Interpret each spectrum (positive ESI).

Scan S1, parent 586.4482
abundant (> 40 %): [89.060 [C4H9O2+] / 133.085 [C6H13O3+]]
less abundant (10–40 %): [57.069 [C4H9+] / 71.085 [C5H11+] / 85.100 [C6H13+] / 177.111 [C8H17O4+] / 243.231 [C15H31O2+] / 415.251 [C18H39O10+] / 569.424 [C29H61O10+ loss of NH3] / 586.451 [C29H64NO10+ (precursor)]]
Assignment: Tentatively CCCCCCCCCCCOCCOCCOCCOCCOCCOCCOCCOCCOCCO or a related isomer (C29H60O10, [M+NH4]+). Likely class: Organooxygen compounds. (p = 0.67). Elutes at 2.4 min.
Possible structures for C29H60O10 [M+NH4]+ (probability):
  CCCCCCCCCCCOCCOCCOCCOCCOCCOCCOCCOCCOCCO: 67%
  something else: 33%

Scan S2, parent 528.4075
abundant (> 40 %): [528.412 [C26H58NO9+ (precursor)]]
less abundant (10–40 %): [511.381 [C26H55O9+ loss of NH3]]
low abundance (≤ 10 %): [71.084 / 89.058 [C4H9O2+] / 90.060 / 134.086 / 141.159 / 175.097 [C8H15O4+] / 177.110 [C8H17O4+] / 512.389]
Assignment: Tentatively CCCCCCCCCCOCCOCCOCCOCCOCCOCCOCCOCCO or a related isomer (C26H54O9, [M+NH4]+). A better scan would help confirm this. (p = 0.64). Elutes at 2.3 min.
Possible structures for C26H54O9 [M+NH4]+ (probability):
  CCCCCCCCCCOCCOCCOCCOCCOCCOCCOCCOCCO: 64%
  something else: 36%

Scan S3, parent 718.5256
abundant (> 40 %): [89.059 [C4H9O2+] / 133.086 [C6H13O3+] / 718.527 [C35H76NO13+ (precursor)]]
less abundant (10–40 %): [73.063 / 85.099 [C6H13+] / 177.110 [C8H17O4+] / 195.002 / 221.141 / 701.498 [C35H73O13+ loss of NH3] / 703.508]
Assignment: Ion formula probably C35H76NO13+. A better scan would help confirm this. (p = 0.73). Elutes at 2.4 min.

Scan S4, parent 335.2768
abundant (> 40 %): [89.059 / 133.086 / 195.123 [C8H19O5+] / 335.275 [C18H39O5+ (precursor)]]
less abundant (10–40 %): [71.084 [C5H11+] / 85.110 / 90.063 / 107.073 / 229.214 [C14H29O2+] / 230.217]
Assignment: Tentatively 2-[2-[2-(2-decoxyethoxy)ethoxy]ethoxy]ethanol, CCCCCCCCCCOCCOCCOCCOCCO or a related isomer (C18H38O5, [M+H]+). (p = 0.53). Elutes at 2.4 min.
Possible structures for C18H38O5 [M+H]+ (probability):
  2-[2-[2-(2-decoxyethoxy)ethoxy]ethoxy]ethanol, CCCCCCCCCCOCCOCCOCCOCCO: 53%
  2-[2-[2-[2-(3-methylnonoxy)ethoxy]ethoxy]ethoxy]ethanol, CCCCCCC(C)CCOCCOCCOCCOCCO: 6%
  2-[2-[2-[2-(2-methylnonoxy)ethoxy]ethoxy]ethoxy]ethanol, CCCCCCCC(C)COCCOCCOCCOCCO: 3%
  something else: 38%

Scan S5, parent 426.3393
abundant (> 40 %): [89.058 [C4H9O2+] / 409.318 [C21H45O7+ loss of NH3] / 426.338 [C21H48NO7+ (precursor)]]
less abundant (10–40 %): [71.083 / 127.147 [C9H19+] / 171.174 [C11H23O+] / 216.197 / 283.173 [C12H27O7+] / 344.039 / 410.317]
Assignment: C21H48NO7+; most likely C21H44O7 as [M+NH4]+. No structure assigned. Likely class: Organooxygen compounds. A better scan would help confirm this. (p = 0.75). Elutes at 2.2 min.
Possible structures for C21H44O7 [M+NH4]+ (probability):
  CCCCCCCCCOCCOCCOCCOCCOCCOCCO: 27%
  something else: 73%

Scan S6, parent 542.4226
abundant (> 40 %): [89.059 [C4H9O2+] / 133.084]
less abundant (10–40 %): [85.099 / 99.114 / 117.088 / 177.112 [C8H17O4+] / 243.235 / 371.227 [C16H35O9+] / 372.231 / 525.399 [C27H57O9+ loss of NH3]]
Assignment: C27H60NO9+; most likely C27H56O9 as [M+NH4]+. No structure assigned. A better scan would help confirm this. (p = 0.91). Elutes at 2.5 min.
Possible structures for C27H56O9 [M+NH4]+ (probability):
  CCCCCCCCCCCOCCOCCOCCOCCOCCOCCOCCOCCO: 44%
  something else: 56%

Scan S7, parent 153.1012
abundant (> 40 %): [58.065 [C3H8N+ loss of C5H5NO]]
less abundant (10–40 %): [59.066 / 65.037 [C5H5+ loss of C3H8N2O] / 66.033 [C4H4N+ loss of C4H9NO] / 69.034 [C4H5O+ loss of C4H8N2] / 83.058 / 95.060 [C5H7N2+ loss of C3H6O]]
low abundance (≤ 10 %): [55.054 [C4H7+ loss of C4H6N2O] / 70.066 [C4H8N+ loss of C4H5NO] / 77.037 [C6H5+ loss of C2H8N2O]]
Assignment: C8H13N2O+; most likely C8H12N2O as [M+H]+. No structure assigned. (p = 0.84). Elutes at 2.2 min.
Possible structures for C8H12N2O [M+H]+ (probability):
  4-(3-methyl-2H-imidazol-1-yl)but-3-en-2-one, CC(=O)C=CN1C=CN(C)C1: 14%
  1,3-dimethyl-2,5-dimethylidene-1,3-diazinan-4-one, C=C1CN(C)C(=C)N(C)C1=O: 3%
  something else: 83%

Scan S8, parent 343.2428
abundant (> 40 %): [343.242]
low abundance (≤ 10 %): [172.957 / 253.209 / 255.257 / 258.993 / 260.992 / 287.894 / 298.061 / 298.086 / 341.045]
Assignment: Ion formula probably C17H36NaO5+. This ion alone may not settle the call. Elutes at 2.3 min.

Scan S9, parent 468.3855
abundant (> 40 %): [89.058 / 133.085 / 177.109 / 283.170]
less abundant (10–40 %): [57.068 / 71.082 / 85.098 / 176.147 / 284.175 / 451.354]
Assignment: Ion formula probably C24H54NO7+. Much of the strong signal is not assigned to this ion. Elutes at 2.6 min.

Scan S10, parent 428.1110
abundant (> 40 %): [126.089 / 154.085 [C8H12NO2+] / 172.956 [C7H3Cl2O+] / 174.951 / 258.992 [C11H9Cl2O3+] / 260.987]
less abundant (10–40 %): [71.082 / 173.955 / 238.158 [C17H20N+] / 262.000]
Assignment: C19H24Cl2N3O4+; most likely C19H23Cl2N3O4 as [M+H]+. No structure assigned. Likely class: Benzene and substituted derivatives. (p = 0.83). Elutes at 2.2 min.

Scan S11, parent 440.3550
abundant (> 40 %): [423.333 [C22H47O7+ loss of NH3] / 440.359 [C22H50NO7+ (precursor)]]
less abundant (10–40 %): [89.059 [C4H9O2+] / 424.335 / 425.334]
low abundance (≤ 10 %): [229.215 [C14H29O2+] / 273.241 / 291.241 / 335.273 / 426.335]
Assignment: C22H50NO7+; most likely C22H46O7 as [M+NH4]+. No structure assigned. Likely class: Organooxygen compounds. A better scan would help confirm this. (p = 0.93). Elutes at 2.4 min.
Possible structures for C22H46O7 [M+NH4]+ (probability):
  CCCCCCCCCCOCCOCCOCCOCCOCCOCCO: 41%
  CC(C)CCCCCCCOCCOCCOCCOCCOCCOCCO: 5%
  something else: 54%

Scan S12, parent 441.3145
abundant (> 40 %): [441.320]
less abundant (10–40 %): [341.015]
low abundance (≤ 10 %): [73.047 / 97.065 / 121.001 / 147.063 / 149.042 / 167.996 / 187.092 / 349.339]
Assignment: Likely siloxane background ion. A better scan would help confirm this. (p = 0.93). Elutes at 2.7 min.

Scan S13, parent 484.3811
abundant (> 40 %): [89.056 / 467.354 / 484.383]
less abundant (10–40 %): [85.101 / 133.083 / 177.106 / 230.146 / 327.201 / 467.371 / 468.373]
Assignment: Ion formula probably C24H54NO8+. A better scan would help confirm this. Elutes at 2.4 min.

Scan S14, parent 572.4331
abundant (> 40 %): [572.429 [C28H62NO10+ (precursor)]]
less abundant (10–40 %): [89.058 [C4H9O2+] / 545.398 / 555.404 [C28H59O10+ loss of NH3] / 556.404 [C27H58NO10+ loss of CH4]]
low abundance (≤ 10 %): [133.083 / 141.164 [C10H21+] / 221.132 [C17H17+] / 229.210 / 386.017]
Assignment: Ion formula probably C28H62NO10+. (p = 0.77). Elutes at 2.3 min.

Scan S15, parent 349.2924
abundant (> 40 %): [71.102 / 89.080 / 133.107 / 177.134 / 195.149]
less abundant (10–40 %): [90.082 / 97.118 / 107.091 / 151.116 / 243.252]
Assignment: The ion is C19H41O5+. A better scan would help confirm this. Much of the strong signal is not assigned to this ion. Elutes at 2.5 min.

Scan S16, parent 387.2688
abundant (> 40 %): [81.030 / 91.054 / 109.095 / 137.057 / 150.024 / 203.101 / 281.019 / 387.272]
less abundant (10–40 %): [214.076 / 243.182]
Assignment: The ion is C19H40NaO6+. This ion alone may not settle the call. Much of the strong signal is not assigned to this ion. Elutes at 2.2 min.

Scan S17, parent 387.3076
abundant (> 40 %): [387.310 [C22H43O5+ (precursor)]]
less abundant (10–40 %): [57.034 [C3H5O+] / 75.044 [C3H7O2+] / 83.083 / 85.104 / 123.116 [C9H15+] / 131.071 [C6H11O3+] / 239.238 [C16H31O+] / 313.276]
low abundance (≤ 10 %): [109.101 [C8H13+]]
Assignment: C22H43O5+; most likely C22H42O5 as [M+H]+. No structure assigned. A better scan would help confirm this. (p = 0.89). Elutes at 2.6 min.

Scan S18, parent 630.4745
abundant (> 40 %): [89.058 [C4H9O2+] / 133.088 / 630.475 [C31H68NO11+ (precursor)]]
less abundant (10–40 %): [71.083 / 85.101 [C6H13+] / 155.180 [C11H23+] / 177.111 [C8H17O4+] / 459.280 [C20H43O11+] / 613.454 [C31H65O11+ loss of NH3] / 614.457]
Assignment: Ion formula probably C31H68NO11+. Likely class: Organooxygen compounds. (p = 0.87). Elutes at 2.4 min.

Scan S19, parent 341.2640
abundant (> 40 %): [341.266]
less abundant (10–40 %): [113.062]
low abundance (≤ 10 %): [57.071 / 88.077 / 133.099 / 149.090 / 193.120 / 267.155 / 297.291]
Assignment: The ion is C18H38NaO4+. This ion alone may not settle the call. Elutes at 2.7 min.

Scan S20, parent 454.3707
abundant (> 40 %): [89.059 [C4H9O2+] / 133.085 [C6H13O3+]]
less abundant (10–40 %): [57.069 [C4H9+] / 71.085 [C5H11+] / 85.101 [C6H13+] / 90.064 / 177.115 / 243.229 [C15H31O2+] / 283.176 [C12H27O7+] / 437.346 [C23H49O7+ loss of NH3]]
Assignment: Tentatively CCCCCCCCCCCOCCOCCOCCOCCOCCOCCO or a related isomer (C23H48O7, [M+NH4]+). Likely class: Organooxygen compounds. (p = 0.65). Elutes at 2.5 min.
Possible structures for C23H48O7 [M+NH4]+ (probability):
  CCCCCCCCCCCOCCOCCOCCOCCOCCOCCO: 65%
  something else: 35%

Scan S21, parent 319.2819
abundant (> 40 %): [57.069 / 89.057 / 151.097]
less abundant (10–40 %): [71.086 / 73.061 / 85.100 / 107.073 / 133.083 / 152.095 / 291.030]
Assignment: Ion formula probably C18H39O4+. A better scan would help confirm this. Much of the strong signal is not assigned to this ion. Elutes at 2.7 min.

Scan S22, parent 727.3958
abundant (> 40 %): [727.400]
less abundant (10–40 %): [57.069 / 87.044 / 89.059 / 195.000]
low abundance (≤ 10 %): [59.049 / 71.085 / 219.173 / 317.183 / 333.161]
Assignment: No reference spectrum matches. Formula: undetermined. By mass alone: 89.059 C4H9O2+, 87.044 C4H7O2+, 71.085 C5H11+, 59.049 C3H7O+, 57.069 C4H9+. Commonly read as 89.059 (polyethylene glycol unit), though other structures fit. Elutes at 2.7 min.

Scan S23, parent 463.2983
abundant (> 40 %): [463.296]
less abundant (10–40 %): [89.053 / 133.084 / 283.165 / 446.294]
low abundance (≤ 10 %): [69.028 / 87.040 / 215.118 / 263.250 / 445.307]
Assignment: Ion formula probably C25H44NaO6+. A better scan would help confirm this. Elutes at 2.6 min.

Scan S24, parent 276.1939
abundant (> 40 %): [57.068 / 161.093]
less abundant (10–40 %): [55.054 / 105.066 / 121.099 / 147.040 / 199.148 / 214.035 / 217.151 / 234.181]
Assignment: The ion is C17H26NO2+. A better scan would help confirm this. Much of the strong signal is not assigned to this ion. Elutes at 2.3 min.

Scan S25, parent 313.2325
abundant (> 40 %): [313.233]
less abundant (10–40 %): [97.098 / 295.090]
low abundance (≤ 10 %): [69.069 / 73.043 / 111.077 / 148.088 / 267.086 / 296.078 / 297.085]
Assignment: The ion is C16H34NaO4+. This ion alone may not settle the call. Elutes at 2.4 min.

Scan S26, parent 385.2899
abundant (> 40 %): [75.045 [C3H7O2+] / 131.069 [C6H11O3+] / 385.291 [C20H42NaO5+ (precursor)]]
less abundant (10–40 %): [87.042 [C4H7O2+] / 239.236 [C16H31O+]]
low abundance (≤ 10 %): [57.034 [C3H5O+] / 57.071 [C4H9+] / 109.100 [C8H13+] / 221.222 / 240.240]
Assignment: Tentatively 3,6,9,12-Tetraoxatetracosan-1-ol, CCCCCCCCCCCCOCCOCCOCCOCCO or a related isomer (C20H42O5, [M+Na]+). This ion alone may not settle the call. (p = 0.50). Elutes at 2.6 min.

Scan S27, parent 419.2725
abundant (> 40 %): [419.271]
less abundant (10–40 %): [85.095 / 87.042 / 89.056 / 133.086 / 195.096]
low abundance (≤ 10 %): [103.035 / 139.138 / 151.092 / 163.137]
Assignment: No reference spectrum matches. Formula: undetermined. Elutes at 2.6 min.

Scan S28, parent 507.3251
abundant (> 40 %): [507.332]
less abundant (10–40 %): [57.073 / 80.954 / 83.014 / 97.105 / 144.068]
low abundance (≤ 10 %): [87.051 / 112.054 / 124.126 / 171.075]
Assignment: Ion formula probably C27H48NaO7+. This ion alone may not settle the call. Elutes at 2.6 min.

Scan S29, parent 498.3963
abundant (> 40 %): [89.057 / 133.086 [C6H13O3+]]
less abundant (10–40 %): [57.071 [C4H9+] / 69.067 / 71.086 [C5H11+] / 117.093 / 177.113 [C8H17O4+] / 221.137 [C10H21O5+] / 287.256 / 327.203 [C14H31O8+]]
Assignment: Ion formula probably C25H56NO8+. (p = 0.58). Elutes at 2.5 min.
Possible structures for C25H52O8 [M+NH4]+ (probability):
  CCCCCCCCCCCOCCOCCOCCOCCOCCOCCOCCO: 38%
  CCCCCCCCCCCCOCC(O)COCCOCCOCCOCCOCCO: 6%
  something else: 56%

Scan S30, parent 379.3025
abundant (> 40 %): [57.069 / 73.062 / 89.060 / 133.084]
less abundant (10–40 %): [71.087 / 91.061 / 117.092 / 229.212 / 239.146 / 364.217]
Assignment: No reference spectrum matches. Formula: undetermined. By mass alone: 117.092 C6H13O2+, 89.060 C4H9O2+, 71.087 C5H11+, 57.069 C4H9+. Commonly read as 89.060 (polyethylene glycol unit), though other structures fit. Elutes at 2.4 min.

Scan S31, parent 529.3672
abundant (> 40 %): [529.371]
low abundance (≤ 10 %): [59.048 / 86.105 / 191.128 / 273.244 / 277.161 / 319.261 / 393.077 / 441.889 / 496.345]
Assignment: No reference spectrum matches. Formula: undetermined. By mass alone: 59.048 C3H7O+. Elutes at 2.7 min.

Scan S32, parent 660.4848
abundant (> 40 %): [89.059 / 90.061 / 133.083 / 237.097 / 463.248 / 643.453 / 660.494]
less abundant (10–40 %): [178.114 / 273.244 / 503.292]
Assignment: Ion formula probably C32H70NO12+. Elutes at 2.3 min.

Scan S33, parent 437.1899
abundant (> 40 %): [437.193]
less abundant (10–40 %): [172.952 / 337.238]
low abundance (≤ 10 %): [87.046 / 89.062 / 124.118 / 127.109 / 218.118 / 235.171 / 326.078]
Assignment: Ion formula probably C24H30NaO6+. This ion alone may not settle the call. Elutes at 2.1 min.

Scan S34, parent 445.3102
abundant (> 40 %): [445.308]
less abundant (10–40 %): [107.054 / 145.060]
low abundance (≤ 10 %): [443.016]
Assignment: The ion is C22H46NaO7+. This ion alone may not settle the call. Elutes at 2.4 min.

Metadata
Organism: Antarctic bacteria
Acquired on: Agilent QTOF
Preparation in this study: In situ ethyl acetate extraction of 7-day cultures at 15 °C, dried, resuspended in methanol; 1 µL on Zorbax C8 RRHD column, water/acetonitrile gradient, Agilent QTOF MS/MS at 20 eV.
Treatment: sodium nitroprusside (SNP)
Project: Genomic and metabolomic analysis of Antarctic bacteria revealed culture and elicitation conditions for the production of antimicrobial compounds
